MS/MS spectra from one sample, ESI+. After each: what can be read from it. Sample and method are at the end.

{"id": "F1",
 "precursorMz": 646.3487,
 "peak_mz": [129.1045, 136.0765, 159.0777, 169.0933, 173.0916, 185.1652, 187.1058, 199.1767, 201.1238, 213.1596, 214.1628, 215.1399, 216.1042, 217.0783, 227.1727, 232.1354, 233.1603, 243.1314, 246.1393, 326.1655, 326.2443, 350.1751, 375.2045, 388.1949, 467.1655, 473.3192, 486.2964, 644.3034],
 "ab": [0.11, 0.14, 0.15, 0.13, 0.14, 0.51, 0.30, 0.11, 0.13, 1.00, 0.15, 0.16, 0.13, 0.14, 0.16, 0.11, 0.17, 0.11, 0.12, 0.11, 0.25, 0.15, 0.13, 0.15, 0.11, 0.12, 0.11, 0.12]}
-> By mass alone: 173.0916 C7H13N2O3+, 136.0765 C8H10NO+. No formula scored well. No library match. Eluted at 232 s.

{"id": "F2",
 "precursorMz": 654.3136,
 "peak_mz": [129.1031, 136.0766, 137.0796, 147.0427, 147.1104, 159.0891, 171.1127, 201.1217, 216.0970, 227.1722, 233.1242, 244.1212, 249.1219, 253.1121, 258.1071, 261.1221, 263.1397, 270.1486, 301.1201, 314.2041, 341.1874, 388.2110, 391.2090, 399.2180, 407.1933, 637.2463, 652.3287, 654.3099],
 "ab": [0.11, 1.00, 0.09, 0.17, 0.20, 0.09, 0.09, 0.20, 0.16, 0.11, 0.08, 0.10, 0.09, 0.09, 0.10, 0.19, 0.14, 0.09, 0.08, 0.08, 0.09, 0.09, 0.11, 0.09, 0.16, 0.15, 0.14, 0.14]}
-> By mass alone: 136.0766 C8H10NO+, 129.1031 C6H13N2O+. Commonly read as 136.0766 (tyrosine immonium), though other structures fit. No formula scored well. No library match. Eluted at 225 s.

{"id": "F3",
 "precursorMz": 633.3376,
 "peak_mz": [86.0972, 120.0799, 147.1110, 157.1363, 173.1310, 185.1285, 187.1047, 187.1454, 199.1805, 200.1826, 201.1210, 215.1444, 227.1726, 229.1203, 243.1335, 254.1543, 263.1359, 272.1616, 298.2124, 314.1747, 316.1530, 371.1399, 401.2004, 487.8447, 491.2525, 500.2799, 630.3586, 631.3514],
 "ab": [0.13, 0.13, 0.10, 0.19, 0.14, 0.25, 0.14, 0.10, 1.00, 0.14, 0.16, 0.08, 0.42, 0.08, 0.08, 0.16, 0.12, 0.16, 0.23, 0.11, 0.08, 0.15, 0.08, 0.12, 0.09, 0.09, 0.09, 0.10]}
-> By mass alone: 86.0972 C5H12N+. No formula scored well. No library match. Eluted at 252 s.

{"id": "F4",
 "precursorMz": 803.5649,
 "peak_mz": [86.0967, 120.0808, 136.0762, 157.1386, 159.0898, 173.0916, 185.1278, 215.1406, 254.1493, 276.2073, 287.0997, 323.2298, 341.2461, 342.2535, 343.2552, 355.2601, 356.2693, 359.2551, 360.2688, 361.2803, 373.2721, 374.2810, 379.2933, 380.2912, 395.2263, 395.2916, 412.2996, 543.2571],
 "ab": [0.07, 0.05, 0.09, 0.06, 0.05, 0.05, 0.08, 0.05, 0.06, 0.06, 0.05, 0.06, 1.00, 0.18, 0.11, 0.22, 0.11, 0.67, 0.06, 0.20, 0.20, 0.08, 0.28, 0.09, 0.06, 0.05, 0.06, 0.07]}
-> By mass alone: 173.0916 C7H13N2O3+, 136.0762 C8H10NO+, 120.0808 C8H10N+, 86.0967 C5H12N+. No formula scored well. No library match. Eluted at 303 s.

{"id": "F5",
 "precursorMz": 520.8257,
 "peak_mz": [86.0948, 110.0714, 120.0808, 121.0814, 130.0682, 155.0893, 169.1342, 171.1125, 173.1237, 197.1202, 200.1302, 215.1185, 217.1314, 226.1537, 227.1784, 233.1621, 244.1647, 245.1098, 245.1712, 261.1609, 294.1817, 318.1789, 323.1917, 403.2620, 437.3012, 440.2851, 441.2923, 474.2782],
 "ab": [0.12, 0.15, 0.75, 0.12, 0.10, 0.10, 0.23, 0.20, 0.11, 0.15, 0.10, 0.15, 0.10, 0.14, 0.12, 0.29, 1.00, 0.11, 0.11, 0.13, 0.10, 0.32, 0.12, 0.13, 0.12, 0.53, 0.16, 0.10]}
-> By mass alone: 169.1342 C9H17N2O+, 120.0808 C8H10N+. Commonly read as 120.0808 (phenylalanine immonium), though other structures fit. No formula scored well. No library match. Eluted at 254 s.

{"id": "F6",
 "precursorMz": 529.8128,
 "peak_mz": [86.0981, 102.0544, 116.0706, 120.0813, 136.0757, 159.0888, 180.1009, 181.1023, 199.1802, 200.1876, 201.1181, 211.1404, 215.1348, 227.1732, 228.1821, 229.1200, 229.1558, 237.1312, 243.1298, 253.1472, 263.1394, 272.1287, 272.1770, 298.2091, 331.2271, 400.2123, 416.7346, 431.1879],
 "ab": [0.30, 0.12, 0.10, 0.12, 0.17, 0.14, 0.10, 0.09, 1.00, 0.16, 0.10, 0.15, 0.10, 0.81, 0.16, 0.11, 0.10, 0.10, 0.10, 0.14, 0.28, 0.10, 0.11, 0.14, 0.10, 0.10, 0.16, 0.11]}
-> By mass alone: 120.0813 C8H10N+, 116.0706 C5H10NO2+, 102.0544 C4H8NO2+. No formula scored well. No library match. Eluted at 228 s.

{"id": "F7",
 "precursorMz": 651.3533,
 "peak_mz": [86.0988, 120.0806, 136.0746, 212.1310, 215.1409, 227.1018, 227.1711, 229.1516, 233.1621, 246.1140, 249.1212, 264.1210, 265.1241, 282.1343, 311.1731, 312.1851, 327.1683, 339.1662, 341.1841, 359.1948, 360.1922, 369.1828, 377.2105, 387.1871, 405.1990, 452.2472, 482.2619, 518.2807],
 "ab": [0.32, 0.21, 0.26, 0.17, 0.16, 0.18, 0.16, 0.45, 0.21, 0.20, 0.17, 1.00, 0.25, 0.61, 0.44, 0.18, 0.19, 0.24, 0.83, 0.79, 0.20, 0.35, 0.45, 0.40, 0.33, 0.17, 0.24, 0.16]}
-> Ion C32H51N4O10+, likely [M+H]+ of C32H50N4O10; structure open. Eluted at 237 s.
Peak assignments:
  120.0806 = C8H10N+
  136.0746 = C6H8N4+•
  212.1310 = C14H16N2+•
  215.1409 = C13H17N3+•
  227.1018 = C10H15N2O4+
  246.1140 = C14H16NO3+
  282.1343 = C14H20NO5+
  312.1851 = C19H24N2O2+•
  359.1948 = C17H29NO7+•
  360.1922 = C19H26N3O4+
  369.1828 = C21H25N2O4+
  387.1871 = C16H27N4O7+
  405.1990 = C16H29N4O8+
  482.2619 = C24H38N2O8+•
  518.2807 = C31H38N2O5+•

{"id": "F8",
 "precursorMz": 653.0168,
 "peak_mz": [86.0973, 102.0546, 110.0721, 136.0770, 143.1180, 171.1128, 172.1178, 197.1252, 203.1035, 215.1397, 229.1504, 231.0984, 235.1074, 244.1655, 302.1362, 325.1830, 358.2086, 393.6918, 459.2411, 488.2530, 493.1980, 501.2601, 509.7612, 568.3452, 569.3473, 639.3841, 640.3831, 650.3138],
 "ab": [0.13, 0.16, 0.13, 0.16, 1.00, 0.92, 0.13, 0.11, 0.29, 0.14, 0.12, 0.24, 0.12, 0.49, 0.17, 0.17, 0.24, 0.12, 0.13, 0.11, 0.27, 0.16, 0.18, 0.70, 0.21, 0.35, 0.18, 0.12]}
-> By mass alone: 143.1180 C7H15N2O+, 102.0546 C4H8NO2+, 86.0973 C5H12N+. No formula scored well. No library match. Eluted at 212 s.

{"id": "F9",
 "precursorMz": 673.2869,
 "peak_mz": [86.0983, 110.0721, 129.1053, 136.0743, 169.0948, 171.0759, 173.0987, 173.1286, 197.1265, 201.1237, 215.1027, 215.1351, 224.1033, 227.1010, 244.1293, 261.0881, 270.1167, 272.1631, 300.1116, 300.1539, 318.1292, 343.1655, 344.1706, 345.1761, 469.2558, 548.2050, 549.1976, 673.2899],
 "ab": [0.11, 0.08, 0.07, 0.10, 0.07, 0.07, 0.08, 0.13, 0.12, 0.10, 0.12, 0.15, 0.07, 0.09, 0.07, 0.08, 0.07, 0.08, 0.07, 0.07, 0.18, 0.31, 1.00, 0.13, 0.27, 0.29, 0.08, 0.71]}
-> By mass alone: 171.0759 C7H11N2O3+. No formula scored well. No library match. Eluted at 238 s.

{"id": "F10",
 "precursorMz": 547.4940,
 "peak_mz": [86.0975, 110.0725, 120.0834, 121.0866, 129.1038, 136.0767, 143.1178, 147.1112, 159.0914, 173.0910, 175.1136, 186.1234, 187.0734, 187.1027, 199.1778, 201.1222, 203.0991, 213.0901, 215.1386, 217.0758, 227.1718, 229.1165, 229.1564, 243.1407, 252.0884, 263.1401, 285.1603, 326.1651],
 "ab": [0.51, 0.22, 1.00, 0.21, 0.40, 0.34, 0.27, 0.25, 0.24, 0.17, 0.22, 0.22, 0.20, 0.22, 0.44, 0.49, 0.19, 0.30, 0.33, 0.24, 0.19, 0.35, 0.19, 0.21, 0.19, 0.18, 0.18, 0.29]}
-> By mass alone: 159.0914 C10H11N2+, 136.0767 C8H10NO+. Commonly read as 159.0914 (tryptophan immonium), 136.0767 (tyrosine immonium), though other structures fit. No formula scored well. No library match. Eluted at 211 s.

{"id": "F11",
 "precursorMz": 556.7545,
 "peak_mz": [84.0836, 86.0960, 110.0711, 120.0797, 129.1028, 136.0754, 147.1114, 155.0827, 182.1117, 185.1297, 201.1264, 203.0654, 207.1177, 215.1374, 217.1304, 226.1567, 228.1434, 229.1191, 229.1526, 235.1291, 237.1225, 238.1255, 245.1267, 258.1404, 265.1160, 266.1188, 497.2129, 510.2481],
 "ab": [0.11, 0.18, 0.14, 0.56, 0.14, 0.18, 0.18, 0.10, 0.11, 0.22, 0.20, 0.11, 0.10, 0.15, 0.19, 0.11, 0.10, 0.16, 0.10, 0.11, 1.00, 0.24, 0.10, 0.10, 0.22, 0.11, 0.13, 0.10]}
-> By mass alone: 129.1028 C6H13N2O+, 110.0711 C5H8N3+, 86.0960 C5H12N+. Commonly read as 86.0960 (leucine or isoleucine immonium), though other structures fit. No formula scored well. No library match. Eluted at 230 s.

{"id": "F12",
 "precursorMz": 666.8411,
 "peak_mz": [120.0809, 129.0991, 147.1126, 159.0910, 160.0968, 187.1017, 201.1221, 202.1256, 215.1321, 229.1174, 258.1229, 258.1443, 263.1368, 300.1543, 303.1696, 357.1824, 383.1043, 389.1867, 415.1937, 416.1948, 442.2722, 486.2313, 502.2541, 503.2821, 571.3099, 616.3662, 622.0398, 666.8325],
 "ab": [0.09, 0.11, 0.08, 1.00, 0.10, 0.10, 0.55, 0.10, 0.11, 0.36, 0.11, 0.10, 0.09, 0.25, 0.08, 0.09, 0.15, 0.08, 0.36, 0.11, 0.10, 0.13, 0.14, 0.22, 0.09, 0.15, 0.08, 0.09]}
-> By mass alone: 159.0910 C10H11N2+, 147.1126 C6H15N2O2+, 120.0809 C8H10N+. Commonly read as 159.0910 (tryptophan immonium), though other structures fit. No formula scored well. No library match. Eluted at 262 s.

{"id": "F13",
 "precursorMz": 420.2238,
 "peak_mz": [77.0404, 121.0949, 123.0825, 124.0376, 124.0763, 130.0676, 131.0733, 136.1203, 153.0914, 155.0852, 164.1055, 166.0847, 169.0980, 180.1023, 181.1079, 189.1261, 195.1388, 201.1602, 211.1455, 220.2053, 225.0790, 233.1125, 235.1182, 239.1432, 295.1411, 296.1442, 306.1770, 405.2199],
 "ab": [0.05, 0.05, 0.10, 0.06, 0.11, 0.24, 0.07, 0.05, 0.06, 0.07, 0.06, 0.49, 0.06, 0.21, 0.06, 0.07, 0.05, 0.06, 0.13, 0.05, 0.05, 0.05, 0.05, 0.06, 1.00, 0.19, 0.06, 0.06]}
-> By mass alone: 155.0852 C12H11+, 124.0763 C7H10NO+. No formula scored well. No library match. Eluted at 319 s.

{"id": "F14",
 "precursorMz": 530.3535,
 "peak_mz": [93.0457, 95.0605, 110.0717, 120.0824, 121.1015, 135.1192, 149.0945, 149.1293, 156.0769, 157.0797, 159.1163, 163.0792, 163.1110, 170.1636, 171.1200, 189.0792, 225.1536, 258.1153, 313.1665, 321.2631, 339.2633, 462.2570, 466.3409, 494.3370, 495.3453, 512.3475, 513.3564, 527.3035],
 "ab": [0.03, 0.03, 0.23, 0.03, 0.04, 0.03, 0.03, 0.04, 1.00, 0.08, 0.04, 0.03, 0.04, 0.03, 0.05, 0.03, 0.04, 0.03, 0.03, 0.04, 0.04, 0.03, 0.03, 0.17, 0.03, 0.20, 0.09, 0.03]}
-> [M+H]+ of C30H47N3O5; probably His-DCA, CC(CCC(=O)NC(Cc1cnc[nH]1)C(=O)O)C1CCC2C3CCC4CC(O)CCC4(C)C3CC(O)C12C or a near isomer. Class: Steroids and steroid derivatives. Eluted at 294 s.
Peak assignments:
  110.0717 = C5H8N3+
  156.0769 = C6H10N3O2+
  163.1110 = C11H15O+
  321.2631 = C17H37O5+
  494.3370 = C30H44N3O3+
  512.3475 = C30H46N3O4+

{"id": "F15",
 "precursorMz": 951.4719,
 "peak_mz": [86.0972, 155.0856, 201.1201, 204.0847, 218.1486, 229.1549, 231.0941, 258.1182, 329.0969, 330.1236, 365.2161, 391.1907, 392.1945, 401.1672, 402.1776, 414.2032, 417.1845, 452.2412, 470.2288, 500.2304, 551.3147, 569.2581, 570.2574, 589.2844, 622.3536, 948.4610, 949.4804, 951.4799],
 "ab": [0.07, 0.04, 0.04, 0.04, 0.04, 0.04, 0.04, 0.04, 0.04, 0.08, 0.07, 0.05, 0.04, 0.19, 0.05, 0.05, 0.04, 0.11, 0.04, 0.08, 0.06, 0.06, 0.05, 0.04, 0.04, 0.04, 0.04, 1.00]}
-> By mass alone: 155.0856 C12H11+, 86.0972 C5H12N+. Commonly read as 86.0972 (leucine or isoleucine immonium), though other structures fit. No formula scored well. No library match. Eluted at 205 s.

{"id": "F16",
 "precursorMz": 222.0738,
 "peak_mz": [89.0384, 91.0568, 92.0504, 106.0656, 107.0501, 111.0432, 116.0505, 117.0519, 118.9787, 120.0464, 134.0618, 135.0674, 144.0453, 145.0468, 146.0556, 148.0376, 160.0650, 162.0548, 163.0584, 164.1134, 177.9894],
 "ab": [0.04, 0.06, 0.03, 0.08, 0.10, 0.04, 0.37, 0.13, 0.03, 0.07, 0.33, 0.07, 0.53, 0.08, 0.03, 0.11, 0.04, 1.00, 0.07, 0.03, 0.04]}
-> Mass differences fit C2H4O2 to 162.0548. By mass alone: 106.0656 C7H8N+. No formula scored well. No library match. Eluted at 209 s.

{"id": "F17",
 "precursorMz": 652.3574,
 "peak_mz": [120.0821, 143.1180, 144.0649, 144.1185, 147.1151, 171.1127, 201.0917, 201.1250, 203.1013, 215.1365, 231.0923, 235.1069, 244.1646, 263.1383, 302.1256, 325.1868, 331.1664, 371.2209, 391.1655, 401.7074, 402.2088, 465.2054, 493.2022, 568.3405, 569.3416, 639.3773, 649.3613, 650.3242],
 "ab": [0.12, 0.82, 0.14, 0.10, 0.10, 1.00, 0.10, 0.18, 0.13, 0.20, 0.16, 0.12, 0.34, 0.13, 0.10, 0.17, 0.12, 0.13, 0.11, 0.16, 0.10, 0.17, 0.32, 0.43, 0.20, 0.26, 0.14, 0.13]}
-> By mass alone: 144.0649 C6H10NO3+, 143.1180 C7H15N2O+. No formula scored well. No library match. Eluted at 217 s.

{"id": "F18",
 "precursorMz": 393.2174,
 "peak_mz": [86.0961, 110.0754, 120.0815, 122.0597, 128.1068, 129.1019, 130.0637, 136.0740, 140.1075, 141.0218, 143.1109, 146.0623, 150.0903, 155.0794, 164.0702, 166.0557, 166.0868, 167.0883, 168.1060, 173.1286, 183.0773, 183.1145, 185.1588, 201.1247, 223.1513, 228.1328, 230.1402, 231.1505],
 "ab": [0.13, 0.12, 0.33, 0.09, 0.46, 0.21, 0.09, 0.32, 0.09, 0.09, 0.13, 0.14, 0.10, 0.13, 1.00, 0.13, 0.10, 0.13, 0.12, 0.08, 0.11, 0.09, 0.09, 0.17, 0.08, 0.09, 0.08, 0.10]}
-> By mass alone: 140.1075 C8H14NO+, 120.0815 C8H10N+, 86.0961 C5H12N+. Commonly read as 120.0815 (phenylalanine immonium), though other structures fit. No formula scored well. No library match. Eluted at 199 s.

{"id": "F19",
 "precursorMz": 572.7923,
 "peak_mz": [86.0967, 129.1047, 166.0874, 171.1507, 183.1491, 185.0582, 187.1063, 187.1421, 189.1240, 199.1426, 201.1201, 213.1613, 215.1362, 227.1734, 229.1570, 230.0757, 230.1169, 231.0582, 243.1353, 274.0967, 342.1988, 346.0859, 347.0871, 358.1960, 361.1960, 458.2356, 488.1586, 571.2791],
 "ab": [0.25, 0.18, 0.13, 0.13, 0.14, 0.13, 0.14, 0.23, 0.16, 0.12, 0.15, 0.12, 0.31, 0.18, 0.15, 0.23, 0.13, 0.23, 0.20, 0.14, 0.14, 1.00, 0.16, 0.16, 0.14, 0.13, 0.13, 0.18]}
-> By mass alone: 86.0967 C5H12N+. Commonly read as 86.0967 (leucine or isoleucine immonium), though other structures fit. No formula scored well. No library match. Eluted at 222 s.

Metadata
Species: Mus musculus
Instrument: maXis 4G
Preparation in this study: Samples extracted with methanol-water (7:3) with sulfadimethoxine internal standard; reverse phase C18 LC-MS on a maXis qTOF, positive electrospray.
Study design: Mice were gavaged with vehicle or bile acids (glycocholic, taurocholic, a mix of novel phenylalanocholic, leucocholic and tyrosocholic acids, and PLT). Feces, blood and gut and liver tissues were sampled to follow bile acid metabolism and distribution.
Treatment: vehicle
Material: caecum
Extract: methanol-water (7:3)
Title: Bile acids gavage experiment
Accession: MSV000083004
